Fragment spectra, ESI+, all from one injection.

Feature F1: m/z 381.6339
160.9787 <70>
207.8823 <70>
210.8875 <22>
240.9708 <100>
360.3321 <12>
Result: Likely inorganic or metal-containing ion. tR 12.4 min.

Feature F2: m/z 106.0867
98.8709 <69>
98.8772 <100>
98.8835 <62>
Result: Tentative composition C4H12NO2+. Much of the strong signal is not assigned to this ion. tR 7.6 min.

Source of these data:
Species named by the depositors: Fungi
Mass spectrometer: micrOTOF
Preparation in this study: Crude extracts of fungal pure cultures analysed by UPLC-HR-ESI-MS/MS on a micrOTOF instrument.
Sample: setting: root endosphere of plants, Europe; material: crude extract of pure culture; method: UPLC-HR-ESI-MS/MS micrOTOF
Project: Metabolomics-based chemotaxonomy of root endophytic fungi - UPLC-HR-ESI-MS/MS dataset
Tags: Endophytes, Fungi
